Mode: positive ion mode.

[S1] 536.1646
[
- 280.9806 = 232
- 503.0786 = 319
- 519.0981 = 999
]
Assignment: Likely siloxane background ion. A better scan would help confirm this. Observed at 4.5 min.

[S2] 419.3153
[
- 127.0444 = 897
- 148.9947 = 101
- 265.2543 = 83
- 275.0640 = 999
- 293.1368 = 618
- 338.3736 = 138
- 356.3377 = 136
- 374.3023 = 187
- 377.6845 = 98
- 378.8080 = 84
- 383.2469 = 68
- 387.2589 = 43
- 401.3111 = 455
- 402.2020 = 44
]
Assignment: Best ion formula, uncertain: C26H43O4+. A better scan would help confirm this. Much of the strong signal is not assigned to this ion. Observed at 4.8 min.

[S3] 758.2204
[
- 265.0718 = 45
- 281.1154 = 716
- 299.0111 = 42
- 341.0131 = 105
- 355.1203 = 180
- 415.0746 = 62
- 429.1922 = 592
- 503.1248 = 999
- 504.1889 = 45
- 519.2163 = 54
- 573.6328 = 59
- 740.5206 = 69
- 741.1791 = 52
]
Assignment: Likely siloxane background ion. A better scan would help confirm this. Observed at 4.9 min.

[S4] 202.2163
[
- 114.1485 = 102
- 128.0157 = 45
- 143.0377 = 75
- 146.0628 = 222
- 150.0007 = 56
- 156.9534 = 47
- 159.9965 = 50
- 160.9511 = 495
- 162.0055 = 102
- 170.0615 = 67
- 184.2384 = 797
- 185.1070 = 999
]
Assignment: Best ion formula, uncertain: C12H28NO+. Much of the strong signal is not assigned to this ion. Observed at 5.1 min.

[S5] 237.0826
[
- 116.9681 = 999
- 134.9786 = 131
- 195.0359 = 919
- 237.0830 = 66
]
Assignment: Likely calcium adduct ion: CaC8H21O3S+. Observed at 5.4 min.

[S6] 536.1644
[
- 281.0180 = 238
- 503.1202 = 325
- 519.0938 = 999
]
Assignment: Likely siloxane background ion. A better scan would help confirm this. Observed at 5.6 min.

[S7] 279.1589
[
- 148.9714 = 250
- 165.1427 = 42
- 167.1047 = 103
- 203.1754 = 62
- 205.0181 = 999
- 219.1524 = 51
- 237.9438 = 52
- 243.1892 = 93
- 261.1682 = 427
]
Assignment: Best ion formula, uncertain: C16H23O4+. A better scan would help confirm this. Much of the strong signal is not assigned to this ion. Observed at 5.8 min.

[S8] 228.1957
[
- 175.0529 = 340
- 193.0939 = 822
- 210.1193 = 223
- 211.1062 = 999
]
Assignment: Best ion formula, uncertain: C13H26NO2+. Much of the strong signal is not assigned to this ion. Observed at 5.8 min.

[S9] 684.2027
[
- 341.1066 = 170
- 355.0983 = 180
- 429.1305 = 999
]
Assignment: Likely siloxane background ion. A better scan would help confirm this. Observed at 6.0 min.

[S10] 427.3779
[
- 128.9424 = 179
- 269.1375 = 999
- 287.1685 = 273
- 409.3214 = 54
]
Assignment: Ion formula C26H51O4+; adduct and structure open. A better scan would help confirm this. Much of the strong signal is not assigned to this ion. Observed at 6.2 min.

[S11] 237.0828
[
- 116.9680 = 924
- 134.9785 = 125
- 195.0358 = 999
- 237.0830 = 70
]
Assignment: Likely calcium adduct ion: CaC8H21O3S+. Observed at 6.5 min.

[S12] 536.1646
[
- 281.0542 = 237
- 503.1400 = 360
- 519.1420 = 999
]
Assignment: Likely siloxane background ion. A better scan would help confirm this. Observed at 6.6 min.

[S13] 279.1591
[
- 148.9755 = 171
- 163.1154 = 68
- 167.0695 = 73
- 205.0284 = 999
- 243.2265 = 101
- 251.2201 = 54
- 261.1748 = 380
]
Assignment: Best ion formula, uncertain: C16H23O4+. A better scan would help confirm this. Much of the strong signal is not assigned to this ion. Observed at 6.8 min.

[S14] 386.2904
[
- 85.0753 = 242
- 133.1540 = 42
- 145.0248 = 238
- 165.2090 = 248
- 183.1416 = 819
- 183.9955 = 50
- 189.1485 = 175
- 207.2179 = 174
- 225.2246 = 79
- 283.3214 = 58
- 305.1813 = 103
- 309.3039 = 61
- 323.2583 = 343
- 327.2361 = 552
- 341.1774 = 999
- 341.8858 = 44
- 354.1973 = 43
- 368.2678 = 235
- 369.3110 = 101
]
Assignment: Best ion formula, uncertain: C21H40NO5+. A better scan would help confirm this. Much of the strong signal is not assigned to this ion. Observed at 7.1 min.

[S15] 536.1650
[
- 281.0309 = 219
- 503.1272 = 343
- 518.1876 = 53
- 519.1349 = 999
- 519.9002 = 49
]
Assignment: Likely siloxane background ion. A better scan would help confirm this. Observed at 7.7 min.

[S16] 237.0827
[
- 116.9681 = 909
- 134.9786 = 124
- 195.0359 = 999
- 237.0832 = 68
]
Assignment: Likely calcium adduct ion: CaC8H21O3S+. Observed at 8.6 min.

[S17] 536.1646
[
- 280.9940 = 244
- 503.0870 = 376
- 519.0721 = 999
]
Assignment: Likely siloxane background ion. A better scan would help confirm this. Observed at 8.8 min.

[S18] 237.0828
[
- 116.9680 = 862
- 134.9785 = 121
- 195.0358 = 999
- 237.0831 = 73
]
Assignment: Likely calcium adduct ion: CaC8H21O3S+. Observed at 9.7 min.

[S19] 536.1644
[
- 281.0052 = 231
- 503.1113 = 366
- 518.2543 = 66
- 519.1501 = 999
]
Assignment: Likely siloxane background ion. A better scan would help confirm this. Observed at 9.9 min.

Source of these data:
Source: Mus musculus
Acquired on: LTQ Orbitrap Velos Pro
Preparation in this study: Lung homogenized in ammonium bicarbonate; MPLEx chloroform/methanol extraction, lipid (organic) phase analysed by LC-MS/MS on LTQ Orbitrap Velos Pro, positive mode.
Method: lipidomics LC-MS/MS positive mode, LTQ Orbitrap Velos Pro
Treatment: mock inoculation (PBS)
Time: 1 days
Material: lung
Title: Mouse lung lipidomics response to a wild type infectious clone of H7N9 Influenza virus and mutants
Tags: omics, lipidomics, H7N9
